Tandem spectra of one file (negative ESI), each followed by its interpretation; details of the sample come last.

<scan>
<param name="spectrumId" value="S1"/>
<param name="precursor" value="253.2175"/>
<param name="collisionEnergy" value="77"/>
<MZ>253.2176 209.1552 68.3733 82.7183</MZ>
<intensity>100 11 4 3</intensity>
<assignment>"precursor" "C13H21O2- (loss of C3H8)" "" ""</assignment>
</scan>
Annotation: C16H29O2-; most likely C16H30O2 as [M-H]-. No structure assigned. This scan alone may not settle the call. Retention time: 5.3 min.

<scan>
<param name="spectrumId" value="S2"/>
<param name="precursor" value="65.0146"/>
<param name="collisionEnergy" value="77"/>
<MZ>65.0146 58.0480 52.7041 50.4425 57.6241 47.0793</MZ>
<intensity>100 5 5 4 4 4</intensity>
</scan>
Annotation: The ion is C3HN2-. This ion alone may not settle the call. Retention time: 5.3 min.

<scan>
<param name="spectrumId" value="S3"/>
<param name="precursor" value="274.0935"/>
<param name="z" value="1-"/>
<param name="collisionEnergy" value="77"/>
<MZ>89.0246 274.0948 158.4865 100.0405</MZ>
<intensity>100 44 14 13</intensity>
<assignment>"C3H5O3-" "precursor" "" "C4H6NO2-"</assignment>
</scan>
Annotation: C11H16NO7-; most likely C11H17NO7 as [M-H]-. No structure assigned. Retention time: 5.3 min.
Chance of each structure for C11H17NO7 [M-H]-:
- CC(O)=NC1C2OCC(O2)C(O)C1OC(C)C(=O)O, p=0.22
- none of these, p=0.78

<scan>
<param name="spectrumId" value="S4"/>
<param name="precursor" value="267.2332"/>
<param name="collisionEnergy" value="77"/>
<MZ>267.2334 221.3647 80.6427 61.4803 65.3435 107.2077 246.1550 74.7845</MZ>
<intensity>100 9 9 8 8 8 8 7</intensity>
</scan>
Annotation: Ion formula probably C17H31O2-. This scan alone may not settle the call. Retention time: 5.3 min.

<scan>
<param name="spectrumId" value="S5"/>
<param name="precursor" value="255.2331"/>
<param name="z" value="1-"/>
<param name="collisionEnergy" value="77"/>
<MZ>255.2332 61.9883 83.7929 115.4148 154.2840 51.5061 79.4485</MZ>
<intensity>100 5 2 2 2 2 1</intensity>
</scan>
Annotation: The ion is C16H31O2-. This scan alone may not settle the call. Retention time: 5.3 min.

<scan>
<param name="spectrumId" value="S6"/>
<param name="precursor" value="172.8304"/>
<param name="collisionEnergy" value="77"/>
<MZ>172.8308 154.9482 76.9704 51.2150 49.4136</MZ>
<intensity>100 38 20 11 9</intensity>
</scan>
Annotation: Likely inorganic or metal-containing ion. This scan alone may not settle the call. Retention time: 5.3 min.

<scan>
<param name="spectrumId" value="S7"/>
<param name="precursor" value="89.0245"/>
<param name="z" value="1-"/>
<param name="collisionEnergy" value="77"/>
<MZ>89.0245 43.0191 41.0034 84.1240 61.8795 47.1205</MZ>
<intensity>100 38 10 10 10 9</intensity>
<assignment>"precursor" "C2H3O- (loss of CH2O2)" "C2HO- (loss of CH4O2)" "" "" ""</assignment>
</scan>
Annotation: The ion is C3H5O3-. Retention time: 5.3 min.

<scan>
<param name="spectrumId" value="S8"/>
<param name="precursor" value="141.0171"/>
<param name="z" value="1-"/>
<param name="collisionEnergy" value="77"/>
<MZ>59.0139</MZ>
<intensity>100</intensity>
<assignment>"C2H3O2- (loss of C2H3NaO2)"</assignment>
</scan>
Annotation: Ion formula probably C4H6NaO4-. This ion alone may not settle the call. Retention time: 5.3 min.

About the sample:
Source: Escherichia coli
Instrument: Thermo Orbitrap Exploris 240
Preparation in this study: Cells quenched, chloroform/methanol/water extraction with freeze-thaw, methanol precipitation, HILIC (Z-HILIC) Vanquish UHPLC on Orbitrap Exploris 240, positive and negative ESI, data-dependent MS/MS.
Material: bacterial cell pellet
Time: 2 h
Dose: 4x MIC
Strain: clinical isolate
Study: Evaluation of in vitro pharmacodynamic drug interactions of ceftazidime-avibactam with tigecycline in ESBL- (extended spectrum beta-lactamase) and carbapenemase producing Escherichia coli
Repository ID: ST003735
